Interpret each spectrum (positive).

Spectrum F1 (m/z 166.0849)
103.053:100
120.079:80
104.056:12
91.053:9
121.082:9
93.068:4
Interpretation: [M+H]+ of C9H11NO2; best candidate, uncertain: Phenylalanine, NC(Cc1ccccc1)C(=O)O. A better scan would help confirm this. RT 0.5 min.
Structure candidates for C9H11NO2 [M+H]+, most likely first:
Phenylalanine, NC(Cc1ccccc1)C(=O)O 59%
something else 41%
Assigned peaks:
91.053: C7H7+ loss of C2H5NO2
93.068: C7H9+ loss of C2H3NO2
103.053: C8H7+ loss of CH5NO2
120.079: C8H10N+ loss of CH2O2

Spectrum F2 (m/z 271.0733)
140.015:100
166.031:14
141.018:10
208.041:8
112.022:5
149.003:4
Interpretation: Likely 3-(Cystein-S-yl)paracetamol, CC(=O)Nc1ccc(O)c(SCC(N)C(=O)O)c1 (C11H14N2O4S, [M+H]+). RT 0.5 min.
Structure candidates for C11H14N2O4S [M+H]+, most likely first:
3-(Cystein-S-yl)paracetamol, CC(=O)Nc1ccc(O)c(SCC(N)C(=O)O)c1 75%
something else 25%
Assigned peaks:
112.022: C5H6NS+
140.015: C6H6NOS+
149.003: C8H5OS+
166.031: C8H8NOS+
208.041: C10H10NO2S+ loss of CH5NO2

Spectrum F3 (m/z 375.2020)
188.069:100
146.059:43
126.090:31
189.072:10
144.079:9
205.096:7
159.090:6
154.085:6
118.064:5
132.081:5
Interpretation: Tentative formulas, best first: C19H27N4O4+, score 0.18. RT 0.9 min.

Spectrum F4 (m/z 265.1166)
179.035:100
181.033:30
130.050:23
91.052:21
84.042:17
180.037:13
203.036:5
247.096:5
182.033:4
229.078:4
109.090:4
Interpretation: Tentatively Phenylacetylglutamine, NC(=O)CCC(NC(=O)Cc1ccccc1)C(=O)O or a related isomer (C13H16N2O4, [M+H]+). A better scan would help confirm this. RT 1.5 min.
Structure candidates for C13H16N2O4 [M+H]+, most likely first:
Phenylacetylglutamine, NC(=O)CCC(NC(=O)Cc1ccccc1)C(=O)O 19%
something else 81%
Assigned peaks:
84.042: C4H6NO+
91.052: C7H7+
130.050: C5H8NO3+

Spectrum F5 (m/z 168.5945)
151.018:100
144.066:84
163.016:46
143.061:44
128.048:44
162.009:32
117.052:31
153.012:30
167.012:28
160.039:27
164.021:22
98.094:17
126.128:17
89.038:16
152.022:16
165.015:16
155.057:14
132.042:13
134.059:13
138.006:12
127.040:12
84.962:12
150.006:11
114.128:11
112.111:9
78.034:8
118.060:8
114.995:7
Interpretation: Not annotated. RT 2.1 min.

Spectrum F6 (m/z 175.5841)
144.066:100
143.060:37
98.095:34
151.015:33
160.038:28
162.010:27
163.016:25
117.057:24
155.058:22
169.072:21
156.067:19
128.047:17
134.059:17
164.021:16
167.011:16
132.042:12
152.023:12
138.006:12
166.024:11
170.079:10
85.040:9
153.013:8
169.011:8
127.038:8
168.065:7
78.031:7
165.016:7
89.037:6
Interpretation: Not annotated. RT 2.6 min.

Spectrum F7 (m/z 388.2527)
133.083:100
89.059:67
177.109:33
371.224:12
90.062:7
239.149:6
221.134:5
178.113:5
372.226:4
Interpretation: Likely Octaethylene glycol, OCCOCCOCCOCCOCCOCCOCCOCCO (C16H34O9, [M+NH4]+). RT 2.7 min.
Structure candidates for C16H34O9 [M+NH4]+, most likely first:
Octaethylene glycol, OCCOCCOCCOCCOCCOCCOCCOCCO 88%
something else 12%
Assigned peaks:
89.059: C4H9O2+
133.083: C6H13O3+
177.109: C8H17O4+
239.149: C10H23O6+
371.224: C16H35O9+ loss of NH3

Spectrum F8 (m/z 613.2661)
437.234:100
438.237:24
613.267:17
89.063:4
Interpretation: Best ion formula, uncertain: C24H46NaO16+. Another ion of the same compound would help confirm this. RT 2.8 min.

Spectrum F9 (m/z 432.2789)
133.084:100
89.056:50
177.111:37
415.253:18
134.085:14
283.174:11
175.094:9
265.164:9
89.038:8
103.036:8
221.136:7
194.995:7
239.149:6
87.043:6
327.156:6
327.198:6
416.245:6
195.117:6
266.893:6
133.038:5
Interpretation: Likely Nonaethylene glycol, OCCOCCOCCOCCOCCOCCOCCOCCOCCO (C18H38O10, [M+NH4]+). RT 2.9 min.
Structure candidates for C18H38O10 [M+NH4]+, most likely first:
Nonaethylene glycol, OCCOCCOCCOCCOCCOCCOCCOCCOCCO 85%
something else 15%
Assigned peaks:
87.043: C4H7O2+
89.038: C7H5+
133.084: C6H13O3+
175.094: C8H15O4+
177.111: C8H17O4+
195.117: C15H15+
221.136: C10H21O5+
239.149: C10H23O6+
283.174: C12H27O7+
327.198: C14H31O8+
415.253: C18H39O10+ loss of NH3
416.245: C17H38NO10+ loss of CH4

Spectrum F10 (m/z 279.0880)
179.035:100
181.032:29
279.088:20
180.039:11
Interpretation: C14H16ClN2O2+; most likely C14H15ClN2O2 as [M+H]+. No structure assigned. RT 3.1 min.
Structure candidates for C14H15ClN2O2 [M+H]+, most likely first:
4-[(5-chloroquinolin-8-yl)amino]pentanoic acid, CC(CCC(=O)O)Nc1ccc(Cl)c2cccnc12 13%
4-[(7-chloroquinolin-4-yl)amino]pentanoic acid, CC(CCC(=O)O)Nc1ccnc2cc(Cl)ccc12 12%
something else 75%
Assigned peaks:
179.035: C9H8ClN2+
279.088: C14H16ClN2O2+ precursor

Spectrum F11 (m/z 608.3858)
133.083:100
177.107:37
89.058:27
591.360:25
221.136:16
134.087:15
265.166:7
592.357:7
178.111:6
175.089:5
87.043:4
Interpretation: Likely HO-PEG13-OH, OCCOCCOCCOCCOCCOCCOCCOCCOCCOCCOCCOCCOCCO (C26H54O14, [M+NH4]+). RT 3.4 min.
Structure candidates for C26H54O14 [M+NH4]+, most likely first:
HO-PEG13-OH, OCCOCCOCCOCCOCCOCCOCCOCCOCCOCCOCCOCCOCCO 83%
something else 17%
Assigned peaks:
87.043: C4H7O2+
89.058: C4H9O2+
133.083: C6H13O3+
221.136: C10H21O5+
591.360: C26H55O14+ loss of NH3

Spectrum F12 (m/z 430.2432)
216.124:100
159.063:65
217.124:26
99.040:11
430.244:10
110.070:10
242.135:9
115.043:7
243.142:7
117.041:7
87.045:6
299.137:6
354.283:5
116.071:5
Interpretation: Likely COC(=O)CCC(=O)OCCN1C(C)(C)CC(OC(=O)CCC(=O)OC)CC1(C)C (C21H35NO8, [M+H]+). RT 3.4 min.
Structure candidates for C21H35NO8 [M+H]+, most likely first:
COC(=O)CCC(=O)OCCN1C(C)(C)CC(OC(=O)CCC(=O)OC)CC1(C)C 75%
something else 25%
Assigned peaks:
87.045: C4H7O2+
116.071: C5H10NO2+
159.063: C7H11O4+
216.124: C10H18NO4+
242.135: C12H20NO4+
430.244: C21H36NO8+ precursor

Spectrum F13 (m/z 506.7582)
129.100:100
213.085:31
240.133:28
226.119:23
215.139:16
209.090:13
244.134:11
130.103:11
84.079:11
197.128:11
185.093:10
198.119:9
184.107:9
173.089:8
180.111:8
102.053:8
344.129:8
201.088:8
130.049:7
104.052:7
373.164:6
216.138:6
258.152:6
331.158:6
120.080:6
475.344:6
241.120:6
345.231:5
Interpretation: By mass alone: 102.053 C4H8NO2+, 84.079 C5H10N+. RT 3.4 min.

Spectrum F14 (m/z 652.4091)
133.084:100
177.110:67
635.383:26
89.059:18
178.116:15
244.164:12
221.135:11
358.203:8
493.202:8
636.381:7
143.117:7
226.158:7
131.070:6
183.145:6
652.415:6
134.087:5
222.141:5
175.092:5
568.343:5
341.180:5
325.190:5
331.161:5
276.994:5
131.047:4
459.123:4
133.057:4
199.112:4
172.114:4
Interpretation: Likely HO-PEG14-OH, OCCOCCOCCOCCOCCOCCOCCOCCOCCOCCOCCOCCOCCOCCO (C28H58O15, [M+NH4]+). RT 3.5 min.
Structure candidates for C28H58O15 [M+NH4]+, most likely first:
HO-PEG14-OH, OCCOCCOCCOCCOCCOCCOCCOCCOCCOCCOCCOCCOCCOCCO 81%
something else 19%
Assigned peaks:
89.059: C4H9O2+
131.047: C9H7O+
131.070: C6H11O3+
133.084: C6H13O3+
177.110: C8H17O4+
199.112: C14H15O+
221.135: C10H21O5+
226.158: C16H20N+
325.190: C25H25+
341.180: C14H29O9+
358.203: C14H32NO9+
635.383: C28H59O15+ loss of NH3
636.381: C27H58NO15+ loss of CH4

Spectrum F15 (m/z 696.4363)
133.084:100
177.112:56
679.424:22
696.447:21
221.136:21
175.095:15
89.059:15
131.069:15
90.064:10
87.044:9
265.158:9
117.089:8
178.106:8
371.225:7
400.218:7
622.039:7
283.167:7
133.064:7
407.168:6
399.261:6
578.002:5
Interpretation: [M+NH4]+ of C30H62O16; best candidate, uncertain: HO-PEG15-OH, OCCOCCOCCOCCOCCOCCOCCOCCOCCOCCOCCOCCOCCOCCOCCO. RT 3.5 min.
Structure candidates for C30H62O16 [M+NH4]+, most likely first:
HO-PEG15-OH, OCCOCCOCCOCCOCCOCCOCCOCCOCCOCCOCCOCCOCCOCCOCCO 57%
something else 43%
Assigned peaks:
87.044: C4H7O2+
89.059: C4H9O2+
117.089: C6H13O2+
131.069: C6H11O3+
133.064: C9H9O+
133.084: C6H13O3+
175.095: C8H15O4+
177.112: C8H17O4+
178.106: C7H16NO4+
221.136: C10H21O5+
265.158: C19H21O+
283.167: C19H23O2+
371.225: C16H35O9+
407.168: C14H31O13+

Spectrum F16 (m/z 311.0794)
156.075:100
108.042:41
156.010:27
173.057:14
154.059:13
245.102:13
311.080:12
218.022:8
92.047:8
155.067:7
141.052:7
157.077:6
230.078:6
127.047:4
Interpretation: Likely Sulfadimethoxine, COc1cc(NS(=O)(=O)c2ccc(N)cc2)nc(OC)n1 (C12H14N4O4S, [M+H]+). RT 3.8 min.
Structure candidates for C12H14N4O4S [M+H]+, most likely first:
Sulfadimethoxine, COc1cc(NS(=O)(=O)c2ccc(N)cc2)nc(OC)n1 78%
sulphamoprine, COc1cc(OC)nc(NS(=O)(=O)c2ccc(N)cc2)n1 9%
Sulfadoxine, COc1ncnc(NS(=O)(=O)c2ccc(N)cc2)c1OC 5%
something else 8%
Assigned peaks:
127.047: C5H7N2O2+
154.059: C6H8N3O2+
156.010: C6H6NO2S+
156.075: C6H10N3O2+
218.022: C6H8N3O4S+ loss of C6H7N
245.102: C12H13N4O2+ loss of H2O2S
311.080: C12H15N4O4S+ precursor

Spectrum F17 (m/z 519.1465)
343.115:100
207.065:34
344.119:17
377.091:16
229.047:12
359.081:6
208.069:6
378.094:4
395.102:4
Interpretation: Likely mycophenolic acid acyl glucuronide, COc1c(C)c2c(c(O)c1CC=C(C)CCC(=O)OC1OC(C(=O)O)C(O)C(O)C1O)C(=O)OC2 or a close isomer (C23H28O12, [M+Na]+). RT 3.8 min.
Structure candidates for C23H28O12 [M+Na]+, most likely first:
mycophenolic acid acyl glucuronide, COc1c(C)c2c(c(O)c1CC=C(C)CCC(=O)OC1OC(C(=O)O)C(O)C(O)C1O)C(=O)OC2 73%
mycophenolic acid glucuronide, COc1c(C)c2c(c(OC3OC(C(=O)O)C(O)C(O)C3O)c1CC=C(C)CCC(=O)O)C(=O)OC2 11%
something else 16%
Assigned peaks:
207.065: C11H11O4+

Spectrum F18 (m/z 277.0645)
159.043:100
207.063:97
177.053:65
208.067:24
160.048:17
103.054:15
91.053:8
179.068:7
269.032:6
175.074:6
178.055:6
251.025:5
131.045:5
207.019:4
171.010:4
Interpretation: Likely metal adduct ion. RT 3.8 min.

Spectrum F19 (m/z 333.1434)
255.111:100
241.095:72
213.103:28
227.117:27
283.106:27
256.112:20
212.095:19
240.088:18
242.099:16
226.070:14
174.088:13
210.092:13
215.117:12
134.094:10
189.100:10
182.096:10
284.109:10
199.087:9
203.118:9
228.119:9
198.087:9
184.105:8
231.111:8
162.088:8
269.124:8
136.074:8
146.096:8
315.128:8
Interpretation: Best ion formula, uncertain: C17H21N2O5+. RT 3.9 min.
Assigned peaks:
136.074: C8H10NO+
146.096: C10H12N+
182.096: C13H12N+
189.100: C11H13N2O+
199.087: C12H11N2O+
203.118: C12H15N2O+
210.092: C14H12NO+
213.103: C13H13N2O+
215.117: C13H15N2O+
226.070: C10H12NO5+
227.117: C14H15N2O+
231.111: C13H15N2O2+
241.095: C14H13N2O2+ loss of C3H8O3
255.111: C15H15N2O2+ loss of C2H6O3
283.106: C16H15N2O3+ loss of CH6O2
315.128: C17H19N2O4+ loss of H2O

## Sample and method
Sample origin: Homo sapiens
MS platform: maXis
Material: plasma
Data set: S aureus infection biomarkers
